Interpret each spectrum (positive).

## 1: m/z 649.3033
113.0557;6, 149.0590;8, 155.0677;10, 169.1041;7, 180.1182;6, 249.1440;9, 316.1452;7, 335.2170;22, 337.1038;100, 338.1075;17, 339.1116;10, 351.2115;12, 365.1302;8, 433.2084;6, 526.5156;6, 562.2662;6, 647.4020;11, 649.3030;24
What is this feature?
Best ion formula, uncertain: C30H49O15+. Another ion of the same compound would help confirm this. Confidence 0.70. Retention time: 4.8 min.
Peaks: 149.0590 C9H9O2+; 155.0677 C8H11O3+; 335.2170 C20H31O4+; 337.1038 C20H17O5+; 339.1116 C27H15+; 365.1302 C11H25O13+; 433.2084 C20H33O10+; 649.3030 precursor

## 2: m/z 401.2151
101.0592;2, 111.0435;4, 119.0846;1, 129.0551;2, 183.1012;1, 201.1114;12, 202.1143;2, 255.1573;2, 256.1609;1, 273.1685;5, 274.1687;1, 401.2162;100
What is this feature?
Best ion formula, uncertain: C20H33O8+. Confidence 0.86. Retention time: 5.2 min.
Peaks: 101.0592 C5H9O2+; 111.0435 C6H7O2+; 119.0846 C9H11+; 129.0551 C6H9O3+; 183.1012 C10H15O3+; 201.1114 C10H17O4+; 255.1573 C14H23O4+; 273.1685 C14H25O5+; 401.2162 precursor

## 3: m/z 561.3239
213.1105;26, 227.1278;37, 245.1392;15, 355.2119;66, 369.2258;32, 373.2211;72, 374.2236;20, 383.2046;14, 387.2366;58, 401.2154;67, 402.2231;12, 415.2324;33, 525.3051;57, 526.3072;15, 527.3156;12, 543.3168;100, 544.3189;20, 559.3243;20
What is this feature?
Best ion formula, uncertain: C28H49O11+. Retention time: 4.9 min.
Peaks: 213.1105 C11H17O4+; 227.1278 C12H19O4+; 245.1392 C12H21O5+; 355.2119 C19H31O6+; 369.2258 C20H33O6+; 373.2211 C19H33O7+; 383.2046 C20H31O7+; 387.2366 C20H35O7+; 401.2154 C20H33O8+; 415.2324 C21H35O8+; 525.3051 C28H45O9+ (2 H2O lost); 543.3168 C28H47O10+ (H2O lost)

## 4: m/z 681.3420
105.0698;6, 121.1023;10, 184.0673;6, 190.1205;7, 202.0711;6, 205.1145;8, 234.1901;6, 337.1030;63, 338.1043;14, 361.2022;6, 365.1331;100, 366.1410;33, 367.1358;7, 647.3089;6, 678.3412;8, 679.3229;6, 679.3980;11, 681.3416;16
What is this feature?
Best ion formula, uncertain: C33H54NaO13+. Another ion of the same compound would help confirm this. Confidence 0.66. Retention time: 5.1 min.
Peaks: 105.0698 C8H9+; 121.1023 C9H13+; 361.2022 C21H29O5+; 681.3416 precursor

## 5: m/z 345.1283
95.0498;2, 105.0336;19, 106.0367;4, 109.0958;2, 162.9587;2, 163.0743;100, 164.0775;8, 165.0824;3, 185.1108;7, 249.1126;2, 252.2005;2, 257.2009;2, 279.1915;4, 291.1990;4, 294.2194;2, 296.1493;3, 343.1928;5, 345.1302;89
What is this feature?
Likely formula C17H22O6 ([M+Na]+, ion C17H22NaO6+). Another ion of the same compound would help confirm this. Confidence 0.82. Retention time: 4.8 min.
Peaks: 105.0336 C7H5O+; 163.0743 C10H11O2+; 345.1302 precursor

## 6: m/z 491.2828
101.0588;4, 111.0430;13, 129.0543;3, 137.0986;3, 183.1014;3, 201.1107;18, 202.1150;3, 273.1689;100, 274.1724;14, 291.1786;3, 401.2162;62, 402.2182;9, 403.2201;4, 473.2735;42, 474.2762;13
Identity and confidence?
[M+H]+ of C24H42O10; best candidate, uncertain: O=C(CCCCC(=O)OCCCCOC(=O)CCCCC(=O)OCCCCO)OCCCCO. Confidence 0.63. Retention time: 4.7 min.
Ranked candidates for C24H42O10 [M+H]+: O=C(CCCCC(=O)OCCCCOC(=O)CCCCC(=O)OCCCCO)OCCCCO (63%); something else (37%)
Peaks: 101.0588 C5H9O2+; 111.0430 C6H7O2+; 201.1107 C10H17O4+; 273.1689 C14H25O5+; 401.2162 C20H33O8+ (C4H10O2 lost); 473.2735 C24H41O9+ (H2O lost)

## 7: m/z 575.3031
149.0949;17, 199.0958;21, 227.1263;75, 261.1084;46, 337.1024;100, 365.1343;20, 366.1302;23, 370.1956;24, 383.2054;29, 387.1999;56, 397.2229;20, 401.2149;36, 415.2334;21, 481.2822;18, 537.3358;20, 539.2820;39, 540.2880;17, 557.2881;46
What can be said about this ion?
Composition C28H47O12+; not identified further. A better scan would help confirm this. Confidence 0.91. Retention time: 4.8 min.
Peaks: 149.0949 C10H13O+; 199.0958 C10H15O4+; 227.1263 C12H19O4+; 261.1084 C15H17O4+; 383.2054 C20H31O7+; 387.1999 C19H31O8+; 397.2229 C21H33O7+; 401.2149 C20H33O8+; 415.2334 C21H35O8+; 481.2822 C26H41O8+ (C2H6O4 lost); 539.2820 C28H43O10+ (2 H2O lost); 557.2881 C28H45O11+ (H2O lost)

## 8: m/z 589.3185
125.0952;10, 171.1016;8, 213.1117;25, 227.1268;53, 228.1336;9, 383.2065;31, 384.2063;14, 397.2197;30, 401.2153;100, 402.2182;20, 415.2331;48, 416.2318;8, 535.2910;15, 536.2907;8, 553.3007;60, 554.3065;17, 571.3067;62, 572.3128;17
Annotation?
Best ion formula, uncertain: C29H49O12+. Retention time: 5.0 min.
Peaks: 125.0952 C8H13O+; 171.1016 C9H15O3+; 213.1117 C11H17O4+; 227.1268 C12H19O4+; 383.2065 C20H31O7+; 397.2197 C21H33O7+; 401.2153 C20H33O8+; 415.2331 C21H35O8+; 535.2910 C29H43O9+ (3 H2O lost); 553.3007 C29H45O10+ (2 H2O lost); 571.3067 C29H47O11+ (H2O lost)

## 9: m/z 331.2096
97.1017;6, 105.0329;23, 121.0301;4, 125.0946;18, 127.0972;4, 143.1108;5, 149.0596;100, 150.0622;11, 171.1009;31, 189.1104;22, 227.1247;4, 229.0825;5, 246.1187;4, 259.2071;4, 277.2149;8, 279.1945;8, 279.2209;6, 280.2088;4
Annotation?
Best ion formula, uncertain: C17H31O6+. Confidence 0.70. Retention time: 4.7 min.
Ranked candidates for C17H30O6 [M+H]+: O=C(O)CCCCCCCOC(=O)CCCCCCCC(=O)O (in silico) (10%); something else (90%)
Peaks: 97.1017 C7H13+; 105.0329 C7H5O+; 125.0946 C8H13O+; 149.0596 C9H9O2+; 171.1009 C9H15O3+; 189.1104 C9H17O4+

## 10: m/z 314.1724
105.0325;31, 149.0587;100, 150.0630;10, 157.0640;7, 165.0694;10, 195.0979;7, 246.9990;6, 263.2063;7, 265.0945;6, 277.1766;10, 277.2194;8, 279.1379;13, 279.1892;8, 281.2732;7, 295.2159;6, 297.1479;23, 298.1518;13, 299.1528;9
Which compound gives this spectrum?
Best ion formula, uncertain: C19H24NO3+. A better scan would help confirm this. Confidence 0.75. Retention time: 4.8 min.
Peaks: 105.0325 C7H5O+; 149.0587 C9H9O2+; 157.0640 C11H9O+; 165.0694 C13H9+; 279.1379 C19H19O2+ (H2O + NH3 lost); 297.1479 C19H21O3+ (NH3 lost)

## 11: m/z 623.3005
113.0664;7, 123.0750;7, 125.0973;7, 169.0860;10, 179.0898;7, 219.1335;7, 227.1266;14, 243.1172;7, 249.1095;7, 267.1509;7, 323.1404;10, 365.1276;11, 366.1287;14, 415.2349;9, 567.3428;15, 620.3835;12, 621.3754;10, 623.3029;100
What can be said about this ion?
Best ion formula, uncertain: C30H48NaO12+. Another ion of the same compound would help confirm this. Confidence 0.64. Retention time: 5.1 min.
Peaks: 169.0860 C9H13O3+; 179.0898 C7H15O5+; 219.1335 C12H20NaO2+; 415.2349 C21H35O8+; 623.3029 precursor

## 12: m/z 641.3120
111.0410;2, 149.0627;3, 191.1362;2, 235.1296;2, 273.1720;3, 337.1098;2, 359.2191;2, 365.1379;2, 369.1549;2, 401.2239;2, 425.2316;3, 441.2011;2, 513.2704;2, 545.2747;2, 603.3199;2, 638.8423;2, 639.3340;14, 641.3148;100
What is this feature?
Best ion formula, uncertain: C30H50NaO13+. Another ion of the same compound would help confirm this. Retention time: 5.1 min.

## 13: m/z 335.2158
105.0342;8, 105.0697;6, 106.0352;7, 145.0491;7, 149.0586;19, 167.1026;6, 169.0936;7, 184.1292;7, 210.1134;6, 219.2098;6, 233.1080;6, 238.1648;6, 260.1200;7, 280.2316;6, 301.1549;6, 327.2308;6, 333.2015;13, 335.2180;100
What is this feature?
Best ion formula, uncertain: C18H32NaO4+. Another ion of the same compound would help confirm this. Retention time: 4.8 min.

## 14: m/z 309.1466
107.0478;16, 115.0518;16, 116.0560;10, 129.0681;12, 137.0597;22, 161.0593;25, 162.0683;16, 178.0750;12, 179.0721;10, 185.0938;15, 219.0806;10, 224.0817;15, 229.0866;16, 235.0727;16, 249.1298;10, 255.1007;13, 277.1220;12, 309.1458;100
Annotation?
Best ion formula, uncertain: C20H21O3+. A better scan would help confirm this. Confidence 0.71. Retention time: 4.8 min.
Peaks: 107.0478 C7H7O+; 115.0518 C9H7+; 129.0681 C10H9+; 137.0597 C8H9O2+; 161.0593 C10H9O2+; 185.0938 C13H13O+; 219.0806 C16H11O+ (C4H10O2 lost); 229.0866 C14H13O3+ (C6H8 lost); 235.0727 C16H11O2+ (C4H10O lost); 255.1007 C16H15O3+ (C4H6 lost); 277.1220 C19H17O2+ (CH4O lost); 309.1458 precursor

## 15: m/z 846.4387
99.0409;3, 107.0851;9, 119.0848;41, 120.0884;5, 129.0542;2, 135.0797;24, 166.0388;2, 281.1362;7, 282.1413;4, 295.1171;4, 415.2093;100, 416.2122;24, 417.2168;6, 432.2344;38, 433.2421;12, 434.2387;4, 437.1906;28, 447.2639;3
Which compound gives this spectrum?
Best ion formula, uncertain: C48H64NO12+. Another ion of the same compound would help confirm this. Confidence 0.73. Retention time: 5.2 min.
Peaks: 107.0851 C8H11+; 119.0848 C9H11+; 135.0797 C9H11O+; 281.1362 C15H21O5+; 415.2093 C24H31O6+; 433.2421 C21H37O9+

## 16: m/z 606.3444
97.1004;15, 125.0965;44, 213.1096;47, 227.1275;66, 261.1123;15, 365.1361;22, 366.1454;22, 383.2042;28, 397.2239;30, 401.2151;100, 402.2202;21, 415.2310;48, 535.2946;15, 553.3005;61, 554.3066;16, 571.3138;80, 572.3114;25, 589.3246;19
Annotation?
Best ion formula, uncertain: C29H52NO12+. Retention time: 5.0 min.
Peaks: 97.1004 C7H13+; 125.0965 C8H13O+; 213.1096 C11H17O4+; 227.1275 C12H19O4+; 261.1123 C15H17O4+; 383.2042 C20H31O7+; 397.2239 C21H33O7+; 401.2151 C20H33O8+; 415.2310 C21H35O8+; 553.3005 C29H45O10+ (2 H2O + NH3 lost); 571.3138 C29H47O11+ (H2O + NH3 lost); 589.3246 C29H49O12+ (NH3 lost)

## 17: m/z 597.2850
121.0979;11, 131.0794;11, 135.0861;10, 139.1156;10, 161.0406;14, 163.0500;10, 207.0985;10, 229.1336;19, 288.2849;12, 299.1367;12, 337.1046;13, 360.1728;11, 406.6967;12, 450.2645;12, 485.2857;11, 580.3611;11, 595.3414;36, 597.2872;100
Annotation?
Composition C28H46NaO12+; not identified further. Another ion of the same compound would help confirm this. Retention time: 4.8 min.

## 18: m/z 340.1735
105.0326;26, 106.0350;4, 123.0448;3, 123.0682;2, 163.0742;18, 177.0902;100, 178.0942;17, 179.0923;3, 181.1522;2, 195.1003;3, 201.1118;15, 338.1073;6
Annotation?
Likely formula C17H22O6 ([M+NH4]+, ion C17H26NO6+). Confidence 0.87. Retention time: 4.8 min.
Peaks: 105.0326 C7H5O+; 163.0742 C10H11O2+; 177.0902 C11H13O2+; 201.1118 C10H17O4+

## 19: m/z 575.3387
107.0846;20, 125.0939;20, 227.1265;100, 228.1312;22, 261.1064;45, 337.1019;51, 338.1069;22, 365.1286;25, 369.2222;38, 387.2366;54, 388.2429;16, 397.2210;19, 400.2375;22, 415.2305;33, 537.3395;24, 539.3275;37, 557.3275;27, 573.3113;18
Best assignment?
Best ion formula, uncertain: C29H51O11+. A better scan would help confirm this. Retention time: 5.1 min.

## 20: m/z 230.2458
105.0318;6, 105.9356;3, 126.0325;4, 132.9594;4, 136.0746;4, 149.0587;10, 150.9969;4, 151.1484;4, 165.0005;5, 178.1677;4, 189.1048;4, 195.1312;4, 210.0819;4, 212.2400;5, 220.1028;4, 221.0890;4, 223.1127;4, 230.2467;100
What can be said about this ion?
Best ion formula, uncertain: C14H32NO+. A better scan would help confirm this. Retention time: 4.9 min.

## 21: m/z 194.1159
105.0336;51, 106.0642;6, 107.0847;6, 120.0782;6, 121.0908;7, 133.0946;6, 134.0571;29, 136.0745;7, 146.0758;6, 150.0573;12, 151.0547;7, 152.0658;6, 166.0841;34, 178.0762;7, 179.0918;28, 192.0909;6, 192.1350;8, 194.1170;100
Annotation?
Best ion formula, uncertain: C11H16NO2+. A better scan would help confirm this. Retention time: 4.9 min.

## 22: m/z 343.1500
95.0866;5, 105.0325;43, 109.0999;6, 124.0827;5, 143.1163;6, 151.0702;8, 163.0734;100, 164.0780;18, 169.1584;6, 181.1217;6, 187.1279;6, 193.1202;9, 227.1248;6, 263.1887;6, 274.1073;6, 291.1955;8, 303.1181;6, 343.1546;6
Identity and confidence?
Tentatively Di(propylene glycol) dibenzoate, CC(COCC(C)OC(=O)c1ccccc1)OC(=O)c1ccccc1 or a related isomer (C20H22O5, [M+H]+). A better scan would help confirm this. Confidence 0.52. Retention time: 5.0 min.
Ranked candidates for C20H22O5 [M+H]+: Di(propylene glycol) dibenzoate, CC(COCC(C)OC(=O)c1ccccc1)OC(=O)c1ccccc1 (34%); 2-(2-benzoyloxypropoxy)propyl benzoate, CC(COC(=O)c1ccccc1)OCC(C)OC(=O)c1ccccc1 (19%); 3-(3-benzoyloxypropoxy)propyl benzoate, O=C(OCCCOCCCOC(=O)c1ccccc1)c1ccccc1 (10%); 3-(2-benzoyloxypropoxy)propyl benzoate, CC(COCCCOC(=O)c1ccccc1)OC(=O)c1ccccc1 (3%); something else (34%)
Peaks: 95.0866 C7H11+; 105.0325 C7H5O+; 109.0999 C8H13+; 163.0734 C10H11O2+; 181.1217 C11H17O2+; 193.1202 C12H17O2+; 227.1248 C12H19O4+; 303.1181 C17H19O5+ (C3H4 lost); 343.1546 precursor

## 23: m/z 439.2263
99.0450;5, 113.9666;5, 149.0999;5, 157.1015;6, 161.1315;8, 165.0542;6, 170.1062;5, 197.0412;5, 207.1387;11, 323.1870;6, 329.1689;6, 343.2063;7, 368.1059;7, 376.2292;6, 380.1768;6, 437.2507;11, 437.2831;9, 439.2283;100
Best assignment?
Best ion formula, uncertain: C21H36NaO8+. Another ion of the same compound would help confirm this. Confidence 0.69. Retention time: 4.6 min.
Peaks: 99.0450 C5H7O2+; 157.1015 C12H13+; 161.1315 C12H17+; 165.0542 C9H9O3+; 207.1387 C13H19O2+; 323.1870 C18H27O5+; 439.2283 precursor

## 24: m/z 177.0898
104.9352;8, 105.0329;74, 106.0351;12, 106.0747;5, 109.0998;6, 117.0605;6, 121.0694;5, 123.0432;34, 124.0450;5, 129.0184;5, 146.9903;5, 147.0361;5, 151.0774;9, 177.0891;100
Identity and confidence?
Best ion formula, uncertain: C11H13O2+. Possibly formed in the source. Confidence 0.51. Retention time: 4.7 min.
Peaks: 105.0329 C7H5O+ (C4H8O lost); 123.0432 C7H7O2+ (C4H6 lost); 177.0891 precursor

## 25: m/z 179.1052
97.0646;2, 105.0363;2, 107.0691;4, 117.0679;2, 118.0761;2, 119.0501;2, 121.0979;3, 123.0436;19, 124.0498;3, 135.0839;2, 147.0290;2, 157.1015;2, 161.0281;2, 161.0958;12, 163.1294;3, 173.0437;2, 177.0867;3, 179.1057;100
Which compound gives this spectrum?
Best ion formula, uncertain: C11H15O2+. Confidence 0.86. Retention time: 4.7 min.
Ranked candidates for C11H14O2 [M+H]+: Butyl benzoate, CCCCOC(=O)c1ccccc1 (10%); 2,2-dimethyl-7,8-dihydro-3H-chromen-4-one, CC1(C)CC(=O)C2=C(CCC=C2)O1 (4%); Isobutyl benzoate, CC(C)COC(=O)c1ccccc1 (4%); something else (82%)
Peaks: 97.0646 C6H9O+ (C5H6O lost); 117.0679 C9H9+ (C2H6O2 lost); 119.0501 C8H7O+ (C3H8O lost); 123.0436 C7H7O2+ (C4H8 lost); 161.0958 C11H13O+ (H2O lost); 179.1057 precursor

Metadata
Source: Homo sapiens
Mass spectrometer: maXis
Material: skin swab
Data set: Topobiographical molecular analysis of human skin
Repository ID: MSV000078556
